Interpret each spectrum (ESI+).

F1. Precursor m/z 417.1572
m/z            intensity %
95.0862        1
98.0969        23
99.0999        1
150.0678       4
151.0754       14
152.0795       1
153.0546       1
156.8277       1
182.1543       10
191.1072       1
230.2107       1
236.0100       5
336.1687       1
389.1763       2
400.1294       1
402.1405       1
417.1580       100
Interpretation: Small ions: 98.0969 C6H12N+. RT = 10.0 min

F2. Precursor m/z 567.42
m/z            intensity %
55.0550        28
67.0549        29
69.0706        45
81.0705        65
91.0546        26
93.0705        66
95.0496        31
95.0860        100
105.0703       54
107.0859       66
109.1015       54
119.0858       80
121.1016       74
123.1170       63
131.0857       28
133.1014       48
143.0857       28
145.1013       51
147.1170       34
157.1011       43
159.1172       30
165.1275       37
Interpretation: Small ions: 165.1275 C11H17O+, 159.1172 C12H15+, 157.1011 C12H13+, 147.1170 C11H15+, 145.1013 C11H13+, 143.0857 C11H11+, 133.1014 C10H13+, 131.0857 C10H11+, 123.1170 C9H15+, 121.1016 C9H13+, 119.0858 C9H11+, 109.1015 C8H13+, 107.0859 C8H11+, 105.0703 C8H9+, 95.0860 C7H11+, 95.0496 C6H7O+, 93.0705 C7H9+, 91.0546 C7H7+, 81.0705 C6H9+, 69.0706 C5H9+, 67.0549 C5H7+. Commonly read as 91.0546 (benzyl or tropylium), though other structures fit. RT = 10.0 min

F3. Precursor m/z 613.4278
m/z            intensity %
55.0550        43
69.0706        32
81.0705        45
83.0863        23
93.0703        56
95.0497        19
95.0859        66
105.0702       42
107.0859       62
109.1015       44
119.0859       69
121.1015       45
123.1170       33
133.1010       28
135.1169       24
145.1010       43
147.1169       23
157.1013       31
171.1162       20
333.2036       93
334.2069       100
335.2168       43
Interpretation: Small ions: 157.1013 C12H13+, 147.1169 C11H15+, 145.1010 C11H13+, 135.1169 C10H15+, 133.1010 C10H13+, 123.1170 C9H15+, 121.1015 C9H13+, 119.0859 C9H11+, 109.1015 C8H13+, 107.0859 C8H11+, 105.0702 C8H9+, 95.0859 C7H11+, 95.0497 C6H7O+, 93.0703 C7H9+, 81.0705 C6H9+, 69.0706 C5H9+. RT = 10.0 min

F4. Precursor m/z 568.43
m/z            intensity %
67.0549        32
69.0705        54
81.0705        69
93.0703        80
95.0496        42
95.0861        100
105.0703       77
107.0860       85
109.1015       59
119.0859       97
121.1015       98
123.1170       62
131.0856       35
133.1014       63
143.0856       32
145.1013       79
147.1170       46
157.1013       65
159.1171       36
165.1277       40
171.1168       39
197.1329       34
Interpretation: Small ions: 171.1168 C13H15+, 165.1277 C11H17O+, 159.1171 C12H15+, 157.1013 C12H13+, 147.1170 C11H15+, 145.1013 C11H13+, 143.0856 C11H11+, 133.1014 C10H13+, 131.0856 C10H11+, 123.1170 C9H15+, 121.1015 C9H13+, 119.0859 C9H11+, 109.1015 C8H13+, 107.0860 C8H11+, 105.0703 C8H9+, 95.0861 C7H11+, 95.0496 C6H7O+, 93.0703 C7H9+, 81.0705 C6H9+, 69.0705 C5H9+, 67.0549 C5H7+. RT = 10.0 min

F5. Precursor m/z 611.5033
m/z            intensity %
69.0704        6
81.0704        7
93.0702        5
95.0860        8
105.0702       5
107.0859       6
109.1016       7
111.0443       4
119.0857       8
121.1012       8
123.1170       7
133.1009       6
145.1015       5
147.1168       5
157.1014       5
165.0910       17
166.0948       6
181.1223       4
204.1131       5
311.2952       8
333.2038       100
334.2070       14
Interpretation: Small ions: 145.1015 C11H13+, 133.1009 C10H13+, 123.1170 C9H15+, 121.1012 C9H13+, 119.0857 C9H11+, 109.1016 C8H13+, 107.0859 C8H11+, 95.0860 C7H11+, 93.0702 C7H9+, 81.0704 C6H9+, 69.0704 C5H9+. RT = 10.0 min

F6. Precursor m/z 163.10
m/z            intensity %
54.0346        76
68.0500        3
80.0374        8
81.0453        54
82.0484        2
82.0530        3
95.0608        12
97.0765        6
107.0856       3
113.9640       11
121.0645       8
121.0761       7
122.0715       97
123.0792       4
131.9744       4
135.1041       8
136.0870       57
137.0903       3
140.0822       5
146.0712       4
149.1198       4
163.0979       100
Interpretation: Small ions: 122.0715 C6H8N3+, 95.0608 C5H7N2+, 81.0453 C4H5N2+. RT = 10.0 min

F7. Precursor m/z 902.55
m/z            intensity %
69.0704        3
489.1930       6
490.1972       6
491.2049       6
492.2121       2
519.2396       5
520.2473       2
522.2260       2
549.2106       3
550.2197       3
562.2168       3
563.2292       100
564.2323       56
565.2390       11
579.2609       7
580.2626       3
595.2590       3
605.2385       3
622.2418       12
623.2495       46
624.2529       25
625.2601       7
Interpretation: Best ion formula, uncertain: C55H73N4O7+. What was isolated is the M+1 isotope of that ion. RT = 10.0 min

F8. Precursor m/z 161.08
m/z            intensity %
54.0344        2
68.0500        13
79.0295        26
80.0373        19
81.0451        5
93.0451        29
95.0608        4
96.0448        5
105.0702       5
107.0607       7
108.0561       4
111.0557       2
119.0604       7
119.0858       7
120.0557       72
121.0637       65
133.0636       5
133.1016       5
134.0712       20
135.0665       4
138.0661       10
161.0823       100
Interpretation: Small ions: 108.0561 C5H6N3+, 107.0607 C6H7N2+, 96.0448 C5H6NO+, 95.0608 C5H7N2+, 93.0451 C5H5N2+, 81.0451 C4H5N2+, 79.0295 C4H3N2+, 68.0500 C4H6N+. RT = 10.1 min

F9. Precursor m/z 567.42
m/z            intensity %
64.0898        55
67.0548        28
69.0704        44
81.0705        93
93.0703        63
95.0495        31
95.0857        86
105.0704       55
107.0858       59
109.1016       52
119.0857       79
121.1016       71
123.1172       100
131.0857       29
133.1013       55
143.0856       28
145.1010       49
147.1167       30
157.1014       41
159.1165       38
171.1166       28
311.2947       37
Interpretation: Small ions: 171.1166 C13H15+, 159.1165 C12H15+, 157.1014 C12H13+, 147.1167 C11H15+, 145.1010 C11H13+, 143.0856 C11H11+, 133.1013 C10H13+, 131.0857 C10H11+, 123.1172 C9H15+, 121.1016 C9H13+, 119.0857 C9H11+, 109.1016 C8H13+, 107.0858 C8H11+, 105.0704 C8H9+, 95.0857 C7H11+, 95.0495 C6H7O+, 93.0703 C7H9+, 81.0705 C6H9+, 69.0704 C5H9+, 67.0548 C5H7+. RT = 10.1 min

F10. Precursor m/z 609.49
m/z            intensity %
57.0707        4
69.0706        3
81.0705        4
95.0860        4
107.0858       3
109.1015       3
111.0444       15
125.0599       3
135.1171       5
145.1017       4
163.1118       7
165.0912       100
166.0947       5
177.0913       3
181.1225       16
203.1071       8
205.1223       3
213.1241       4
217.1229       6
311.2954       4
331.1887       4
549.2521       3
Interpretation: Small ions: 163.1118 C11H15O+, 135.1171 C10H15+, 111.0444 C6H7O2+. RT = 10.1 min

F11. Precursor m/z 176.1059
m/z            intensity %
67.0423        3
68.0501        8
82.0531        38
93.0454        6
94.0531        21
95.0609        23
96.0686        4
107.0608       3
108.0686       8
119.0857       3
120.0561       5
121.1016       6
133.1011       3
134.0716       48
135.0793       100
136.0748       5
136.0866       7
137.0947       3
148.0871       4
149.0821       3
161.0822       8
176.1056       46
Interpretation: Small ions: 161.0822 C8H9N4+, 136.0866 C7H10N3+, 134.0716 C7H8N3+, 121.1016 C9H13+, 68.0501 C4H6N+. RT = 10.1 min

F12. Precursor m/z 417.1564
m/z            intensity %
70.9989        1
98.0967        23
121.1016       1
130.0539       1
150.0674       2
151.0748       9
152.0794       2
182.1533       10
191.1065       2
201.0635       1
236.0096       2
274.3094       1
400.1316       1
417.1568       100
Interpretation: Small ions: 121.1016 C9H13+, 98.0967 C6H12N+. RT = 10.1 min

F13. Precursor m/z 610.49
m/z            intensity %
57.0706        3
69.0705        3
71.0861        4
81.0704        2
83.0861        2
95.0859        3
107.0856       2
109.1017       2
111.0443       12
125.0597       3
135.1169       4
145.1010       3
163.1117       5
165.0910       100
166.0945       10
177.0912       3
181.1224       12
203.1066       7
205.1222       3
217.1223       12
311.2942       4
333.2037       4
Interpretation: Small ions: 111.0443 C6H7O2+. RT = 10.1 min

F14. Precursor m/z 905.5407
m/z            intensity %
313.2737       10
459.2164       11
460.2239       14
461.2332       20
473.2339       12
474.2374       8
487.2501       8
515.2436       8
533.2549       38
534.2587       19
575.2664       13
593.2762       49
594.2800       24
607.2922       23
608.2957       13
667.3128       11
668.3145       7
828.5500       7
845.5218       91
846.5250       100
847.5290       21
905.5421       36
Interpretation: No confident match or formula. RT = 10.1 min

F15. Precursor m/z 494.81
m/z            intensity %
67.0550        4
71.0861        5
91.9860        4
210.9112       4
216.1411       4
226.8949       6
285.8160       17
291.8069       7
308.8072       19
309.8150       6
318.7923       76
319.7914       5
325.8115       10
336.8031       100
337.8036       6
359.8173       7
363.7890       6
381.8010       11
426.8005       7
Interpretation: Reads as inorganic or metal-containing ion. RT = 10.1 min

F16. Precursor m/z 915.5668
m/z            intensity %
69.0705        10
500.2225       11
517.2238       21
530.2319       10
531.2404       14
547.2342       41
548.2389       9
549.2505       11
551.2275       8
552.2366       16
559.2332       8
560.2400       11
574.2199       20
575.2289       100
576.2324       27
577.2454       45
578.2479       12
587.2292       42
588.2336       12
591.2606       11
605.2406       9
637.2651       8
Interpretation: Small ions: 69.0705 C5H9+. RT = 10.2 min

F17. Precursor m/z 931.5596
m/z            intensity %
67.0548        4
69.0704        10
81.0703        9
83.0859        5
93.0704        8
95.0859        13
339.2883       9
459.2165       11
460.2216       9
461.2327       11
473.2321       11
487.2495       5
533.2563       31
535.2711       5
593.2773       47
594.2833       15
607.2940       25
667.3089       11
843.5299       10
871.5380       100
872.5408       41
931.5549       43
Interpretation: Small ions: 95.0859 C7H11+, 93.0704 C7H9+, 83.0859 C6H11+, 81.0703 C6H9+, 69.0704 C5H9+. RT = 10.2 min

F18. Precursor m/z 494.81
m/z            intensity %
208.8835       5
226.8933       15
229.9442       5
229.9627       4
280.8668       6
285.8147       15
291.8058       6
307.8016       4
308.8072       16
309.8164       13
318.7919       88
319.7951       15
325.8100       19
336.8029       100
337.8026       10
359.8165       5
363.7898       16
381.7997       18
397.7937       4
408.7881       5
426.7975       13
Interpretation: Reads as inorganic or metal-containing ion. RT = 10.2 min

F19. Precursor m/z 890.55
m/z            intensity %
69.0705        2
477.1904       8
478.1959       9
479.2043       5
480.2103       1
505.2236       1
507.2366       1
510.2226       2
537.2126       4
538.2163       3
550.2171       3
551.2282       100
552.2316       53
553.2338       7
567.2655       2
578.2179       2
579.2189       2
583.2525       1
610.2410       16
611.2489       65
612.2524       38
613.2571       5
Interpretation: Likely formula C54H72N4O7 ([M+H]+, ion C54H73N4O7+). What was isolated is the M+1 isotope of that ion. RT = 10.2 min

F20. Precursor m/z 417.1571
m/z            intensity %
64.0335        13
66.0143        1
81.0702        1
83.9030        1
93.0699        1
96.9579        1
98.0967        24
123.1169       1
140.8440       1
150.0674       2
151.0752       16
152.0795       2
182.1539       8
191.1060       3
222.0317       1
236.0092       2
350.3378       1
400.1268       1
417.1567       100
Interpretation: Small ions: 98.0967 C6H12N+, 93.0699 C7H9+, 81.0702 C6H9+. RT = 10.2 min

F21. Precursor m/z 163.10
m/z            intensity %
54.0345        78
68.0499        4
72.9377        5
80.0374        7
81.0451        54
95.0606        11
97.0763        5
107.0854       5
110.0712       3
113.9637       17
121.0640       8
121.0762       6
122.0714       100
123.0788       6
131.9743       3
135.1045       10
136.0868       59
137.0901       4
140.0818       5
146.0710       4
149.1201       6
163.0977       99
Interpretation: Small ions: 121.0762 C7H9N2+, 107.0854 C8H11+, 95.0606 C5H7N2+, 81.0451 C4H5N2+, 54.0345 C3H4N+. RT = 10.2 min

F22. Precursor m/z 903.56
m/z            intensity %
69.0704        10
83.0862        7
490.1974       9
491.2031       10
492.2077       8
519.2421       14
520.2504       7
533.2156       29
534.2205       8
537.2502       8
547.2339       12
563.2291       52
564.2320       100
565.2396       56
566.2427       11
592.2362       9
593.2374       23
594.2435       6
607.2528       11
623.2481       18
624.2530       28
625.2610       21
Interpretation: Small ions: 83.0862 C6H11+, 69.0704 C5H9+. RT = 10.2 min

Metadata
Species: Euphorbiaceae
Mass spectrometer: Q-Exactive Plus
Preparation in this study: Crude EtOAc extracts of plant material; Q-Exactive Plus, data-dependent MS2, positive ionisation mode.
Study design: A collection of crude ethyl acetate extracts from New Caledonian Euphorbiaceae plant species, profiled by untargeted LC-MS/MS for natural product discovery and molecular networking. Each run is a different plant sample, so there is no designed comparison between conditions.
Setting: New Caledonia
Extract: ethyl acetate
Material: plant crude extract
Method: Q-Exactive Plus, ddMS2, positive mode
Dataset: New Caledonian Euphorbiaceae part1
